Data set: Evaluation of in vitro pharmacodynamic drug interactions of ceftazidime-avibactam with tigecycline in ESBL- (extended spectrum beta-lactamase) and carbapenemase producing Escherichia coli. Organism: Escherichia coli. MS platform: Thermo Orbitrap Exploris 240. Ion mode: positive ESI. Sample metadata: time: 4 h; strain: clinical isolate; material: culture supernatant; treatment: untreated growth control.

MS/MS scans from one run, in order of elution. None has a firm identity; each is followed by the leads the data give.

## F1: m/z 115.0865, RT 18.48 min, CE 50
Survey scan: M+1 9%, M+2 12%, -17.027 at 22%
(55.6922 3.9);(70.0650 100.0) <C4H8N+ loss of CH3NO>;(115.0868 6.1) <C5H11N2O+ precursor>
Call: The ion is C5H11N2O+. This scan alone may not settle the call. (p = 0.98).
Possible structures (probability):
- 3-aminopiperidin-2-one, NC1CCCNC1=O as [M+H]+, p=0.31
- Ornithine, NCCCC(N)C(=O)O as [M+H-H2O]+, p=0.25
- prolinamide, NC(=O)C1CCCN1 as [M+H]+, p=0.06
- other, p=0.38

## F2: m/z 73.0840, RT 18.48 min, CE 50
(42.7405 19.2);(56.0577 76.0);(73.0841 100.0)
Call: The ion is C4H10N+. What was isolated is the M+1 isotope of that ion.

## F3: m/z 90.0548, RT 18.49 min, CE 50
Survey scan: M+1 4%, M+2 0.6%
(44.0494 100.0) <C2H6N+ loss of CH2O2>;(90.0551 4.1) <C3H8NO2+ precursor>
Call: [M+H]+ of C3H7NO2; best candidate, uncertain: Alanine, CC(N)C(=O)O. Likely class: Carboxylic acids and derivatives. (p = 0.51).
Possible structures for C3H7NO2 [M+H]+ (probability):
- Alanine, CC(N)C(=O)O, p=0.51
- Sarcosine, CNCC(=O)O, p=0.13
- other, p=0.36

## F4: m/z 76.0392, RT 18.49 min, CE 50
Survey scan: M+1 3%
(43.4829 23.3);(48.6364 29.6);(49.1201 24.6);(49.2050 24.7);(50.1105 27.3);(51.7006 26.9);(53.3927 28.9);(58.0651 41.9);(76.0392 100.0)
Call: Tentative composition C2H6NO2+. This scan alone may not settle the call. Some main peaks are unassigned, so the spectrum may be mixed.

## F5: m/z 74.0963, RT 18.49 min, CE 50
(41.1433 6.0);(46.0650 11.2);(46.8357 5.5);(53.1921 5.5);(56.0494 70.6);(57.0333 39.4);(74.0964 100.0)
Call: Likely formula C4H11N ([M+H]+, ion C4H12N+). The spectrum may be mixed.

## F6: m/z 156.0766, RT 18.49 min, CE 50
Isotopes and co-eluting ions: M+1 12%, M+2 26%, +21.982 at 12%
(40.3359 10.4);(41.8827 12.0);(50.6890 8.8);(99.9811 10.0);(110.0711 100.0) <C5H8N3+ loss of CH2O2>
Call: Likely formula C6H9N3O2 ([M+H]+, ion C6H10N3O2+). This scan alone may not settle the call. (p = 0.78).
Possible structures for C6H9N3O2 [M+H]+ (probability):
- histidine, NC(Cc1c[nH]cn1)C(=O)O, p=0.33
- [1-amino-2-(1H-imidazol-2-yl)ethyl] formate, NC(Cc1ncc[nH]1)OC=O, p=0.04
- other, p=0.63

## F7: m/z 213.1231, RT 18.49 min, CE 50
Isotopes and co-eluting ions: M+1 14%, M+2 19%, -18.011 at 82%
(58.0651 100.0) <C3H8N+>;(68.0495 67.0) <C4H6N+>;(139.1230 97.3) <C8H15N2+ loss of C2H2O3>;(167.5994 69.1)
Call: Tentative composition C10H17N2O3+. Likely class: Carboxylic acids and derivatives. (p = 0.57)

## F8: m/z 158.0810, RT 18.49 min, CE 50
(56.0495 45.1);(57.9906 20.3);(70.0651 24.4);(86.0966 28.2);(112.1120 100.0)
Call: Likely formula C7H11NO3 ([M+H]+, ion C7H12NO3+). The spectrum may be mixed.

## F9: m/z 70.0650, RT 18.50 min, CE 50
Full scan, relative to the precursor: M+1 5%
(41.0385 0.5) <C3H5+ loss of CH3N>;(43.0541 1.1) <C3H7+ loss of HCN>;(68.0494 0.8);(70.0650 100.0) <C4H8N+ precursor>
Call: The ion is C4H8N+. (p = 0.99)

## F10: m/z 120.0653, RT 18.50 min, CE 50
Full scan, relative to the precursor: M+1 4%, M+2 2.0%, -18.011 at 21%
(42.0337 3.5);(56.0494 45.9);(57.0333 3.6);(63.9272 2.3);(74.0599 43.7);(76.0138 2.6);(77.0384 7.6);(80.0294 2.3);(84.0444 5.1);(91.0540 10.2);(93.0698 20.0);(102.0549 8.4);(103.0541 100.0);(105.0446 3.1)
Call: The ion is C4H10NO3+.

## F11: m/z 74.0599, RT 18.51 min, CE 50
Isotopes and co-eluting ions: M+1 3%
(46.0651 15.2) <C2H8N+ loss of CO>;(56.0494 82.3) <C3H6N+ loss of H2O>;(57.0334 53.1) <C3H5O+ loss of NH3>;(65.6968 6.3);(70.0880 6.2);(74.0599 100.0) <C3H8NO+ precursor>
Call: Likely formula C3H7NO ([M+H]+, ion C3H8NO+). (p = 0.89).
Possible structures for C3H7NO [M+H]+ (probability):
- Aminoacetone, CC(=O)CN, p=0.39
- Propanamide, CCC(N)=O, p=0.09
- 2-aminoprop-2-en-1-ol, C=C(N)CO, p=0.03
- other, p=0.49

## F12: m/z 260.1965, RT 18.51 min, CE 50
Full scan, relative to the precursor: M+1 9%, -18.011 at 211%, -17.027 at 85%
(84.0807 100.0) <C5H10N+>;(86.0964 24.3) <C5H12N+>;(133.8224 11.1);(147.1118 13.2) <C6H15N2O2+>;(200.8788 12.0);(260.2002 10.8)
Call: [M+H]+ of C12H25N3O3; a weak lead is leucyllysine, CC(C)CC(N)C(=O)NC(CCCCN)C(=O)O or something close to it. Likely class: Carboxylic acids and derivatives. (p = 0.51).
Possible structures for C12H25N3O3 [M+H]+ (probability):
- H-Lys-Leu-OH, CC(C)CC(NC(=O)C(N)CCCCN)C(=O)O, p=0.29
- leucyllysine, CC(C)CC(N)C(=O)NC(CCCCN)C(=O)O, p=0.05
- other, p=0.66

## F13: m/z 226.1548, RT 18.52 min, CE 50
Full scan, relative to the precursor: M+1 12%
(64.9326 14.0);(70.0651 68.1) <C4H8N+>;(84.0804 31.9) <C5H10N+>;(84.8892 13.8);(87.9896 12.1);(125.0703 62.9) <C6H9N2O+>;(154.0732 17.0) <C7H10N2O2+•>;(172.1160 15.4);(206.8167 14.6);(209.1285 100.0) <C11H17N2O2+ loss of NH3>;(216.1832 12.4);(226.1547 28.8) <C11H20N3O2+ precursor>
Call: Likely formula C11H19N3O2 ([M+H]+, ion C11H20N3O2+). Likely class: Carboxylic acids and derivatives. (p = 0.80).
Possible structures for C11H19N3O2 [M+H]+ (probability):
- NCCCCC1NC(=O)C2CCCN2C1=O, p=0.30
- other, p=0.70

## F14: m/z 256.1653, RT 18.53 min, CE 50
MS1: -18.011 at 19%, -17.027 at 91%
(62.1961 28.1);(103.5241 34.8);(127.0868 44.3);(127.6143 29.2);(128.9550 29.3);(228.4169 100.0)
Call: The ion is C12H22N3O3+. This scan alone may not settle the call. Some main peaks are unassigned, so the spectrum may be mixed.

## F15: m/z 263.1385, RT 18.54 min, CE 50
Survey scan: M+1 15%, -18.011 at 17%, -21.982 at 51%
(54.3592 3.5);(57.7981 3.6);(70.0651 100.0) <C4H8N+>;(72.3248 3.9);(104.0526 4.2);(111.7046 3.3);(111.7544 3.5);(115.5323 4.1);(147.8632 3.8);(188.3366 3.5);(193.7321 4.9);(228.4173 28.5)
Call: Tentative composition C14H19N2O3+. (p = 0.51).
Possible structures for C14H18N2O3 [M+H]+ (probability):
- Prolylyphenylalanine, O=C(O)C(Cc1ccccc1)NC(=O)C1CCCN1, p=0.22
- other, p=0.78

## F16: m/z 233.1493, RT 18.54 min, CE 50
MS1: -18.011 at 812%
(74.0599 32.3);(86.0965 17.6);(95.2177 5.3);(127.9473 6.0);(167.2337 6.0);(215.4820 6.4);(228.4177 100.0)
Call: Likely formula C10H20N2O4 ([M+H]+, ion C10H21N2O4+). Some main peaks are unassigned, so the spectrum may be mixed.

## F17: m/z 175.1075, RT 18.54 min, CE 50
(51.0622 26.9);(60.9544 31.2);(70.0651 100.0) <C4H8N+>;(72.0810 36.1) <C4H10N+>;(81.9677 28.6);(84.0808 51.8) <C5H10N+ loss of C2H5NO3>;(94.8737 27.1);(112.0759 61.8) <C6H10NO+ loss of CH5NO2>;(160.9842 27.6);(173.1767 30.6)
Call: Likely formula C7H14N2O3 ([M+H]+, ion C7H15N2O3+). This scan alone may not settle the call. (p = 0.70) The spectrum may be mixed.

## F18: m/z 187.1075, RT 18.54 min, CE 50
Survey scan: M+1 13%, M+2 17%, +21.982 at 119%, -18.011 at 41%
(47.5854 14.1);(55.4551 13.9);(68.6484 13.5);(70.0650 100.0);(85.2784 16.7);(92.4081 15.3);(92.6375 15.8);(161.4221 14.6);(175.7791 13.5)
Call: The ion is C8H15N2O3+. This scan alone may not settle the call. Some main peaks are unassigned, so the spectrum may be mixed.

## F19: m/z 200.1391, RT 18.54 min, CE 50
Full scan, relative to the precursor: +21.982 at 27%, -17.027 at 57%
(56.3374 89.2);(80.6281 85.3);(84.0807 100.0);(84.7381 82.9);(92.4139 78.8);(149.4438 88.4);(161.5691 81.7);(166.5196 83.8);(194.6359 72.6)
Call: The ion is C9H18N3O2+. This scan alone may not settle the call. Some main peaks are unassigned, so the spectrum may be mixed.

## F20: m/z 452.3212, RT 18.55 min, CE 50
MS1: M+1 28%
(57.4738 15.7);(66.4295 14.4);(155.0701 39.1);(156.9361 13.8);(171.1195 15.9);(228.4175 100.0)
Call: Tentative composition C22H46NO8+. Some main peaks are unassigned, so the spectrum may be mixed.

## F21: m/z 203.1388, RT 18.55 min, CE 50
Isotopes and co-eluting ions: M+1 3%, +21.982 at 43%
(86.0962 100.0) <C5H12N+>;(108.7288 31.1);(149.2500 31.1)
Call: Likely formula C9H18N2O3 ([M+H]+, ion C9H19N2O3+). Likely class: Carboxylic acids and derivatives. This scan alone may not settle the call. (p = 0.76).
Possible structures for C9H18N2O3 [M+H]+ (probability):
- Ala-Leu, CC(C)CC(NC(=O)C(C)N)C(=O)O, p=0.33
- Leu-ala, CC(C)CC(N)C(=O)NC(C)C(=O)O, p=0.05
- Ala-Ile, CCC(C)C(NC(=O)C(C)N)C(=O)O, p=0.05
- other, p=0.57

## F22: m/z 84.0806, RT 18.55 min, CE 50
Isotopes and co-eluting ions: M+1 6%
(40.7805 3.0);(49.6075 3.4);(56.0494 19.7) <C3H6N+ loss of C2H4>;(84.0807 100.0) <C5H10N+ precursor>
Call: Likely formula C5H9N ([M+H]+, ion C5H10N+). This scan alone may not settle the call. (p = 0.78).
Possible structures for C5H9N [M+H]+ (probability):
- Pentanenitrile, CCCCC#N, p=0.13
- other, p=0.87

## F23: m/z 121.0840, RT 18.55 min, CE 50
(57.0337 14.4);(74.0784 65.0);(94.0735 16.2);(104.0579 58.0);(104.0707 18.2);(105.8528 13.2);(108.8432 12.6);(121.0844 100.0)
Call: The ion is C8H10N+. What was isolated is the M+1 isotope of that ion. The spectrum may be mixed.

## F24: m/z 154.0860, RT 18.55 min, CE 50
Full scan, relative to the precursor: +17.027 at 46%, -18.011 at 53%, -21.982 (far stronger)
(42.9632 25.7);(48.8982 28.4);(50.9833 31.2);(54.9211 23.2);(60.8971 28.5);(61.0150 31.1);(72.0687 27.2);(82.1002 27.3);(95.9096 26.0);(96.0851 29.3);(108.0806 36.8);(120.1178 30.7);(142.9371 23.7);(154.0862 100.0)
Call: The ion is C8H12NO2+. Some main peaks are unassigned, so the spectrum may be mixed.

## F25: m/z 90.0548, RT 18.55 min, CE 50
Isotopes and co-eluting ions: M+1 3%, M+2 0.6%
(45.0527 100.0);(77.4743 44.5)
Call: The ion is C3H8NO2+. This scan alone may not settle the call. Some main peaks are unassigned, so the spectrum may be mixed.

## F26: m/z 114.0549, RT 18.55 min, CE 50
(44.0494 100.0) <C2H6N+ loss of C3H2O2>;(68.0496 44.1) <C4H6N+ loss of CH2O2>;(99.0146 18.2);(114.0555 47.6) <C5H8NO2+ precursor>
Call: Likely formula C5H7NO2 ([M+H]+, ion C5H8NO2+). (p = 0.77) The spectrum may be mixed.
Possible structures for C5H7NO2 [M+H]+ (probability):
- 3,4-Dihydro-2H-pyrrole-5-carboxylic acid, O=C(O)C1=NCCC1, p=0.05
- Propargylglycine, C#CCC(N)C(=O)O, p=0.05
- Acetic acid, 2-(prop-2-ynylamino)-, C#CCNCC(=O)O, p=0.04
- other, p=0.86

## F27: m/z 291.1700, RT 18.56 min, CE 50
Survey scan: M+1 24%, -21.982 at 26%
(98.0962 100.0) <C6H12N+>;(228.4252 75.2)
Call: [M+H]+ of C16H22N2O3; best candidate, uncertain: ethyl piperidinoacetylaminobenzoate, CCOC(=O)c1ccc(NC(=O)CN2CCCCC2)cc1. This scan alone may not settle the call. (p = 0.59).
Possible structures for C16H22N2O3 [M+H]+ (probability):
- ethyl piperidinoacetylaminobenzoate, CCOC(=O)c1ccc(NC(=O)CN2CCCCC2)cc1, p=0.59
- other, p=0.41

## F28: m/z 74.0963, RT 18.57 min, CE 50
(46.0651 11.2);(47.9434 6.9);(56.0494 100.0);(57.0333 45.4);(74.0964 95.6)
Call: Tentative composition C4H12N+. The spectrum may be mixed.

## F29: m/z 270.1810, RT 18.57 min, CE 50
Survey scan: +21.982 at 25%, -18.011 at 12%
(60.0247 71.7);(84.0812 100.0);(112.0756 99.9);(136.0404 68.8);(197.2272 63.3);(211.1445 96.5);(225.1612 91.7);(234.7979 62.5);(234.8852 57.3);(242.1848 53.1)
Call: The ion is C13H24N3O3+. This scan alone may not settle the call.
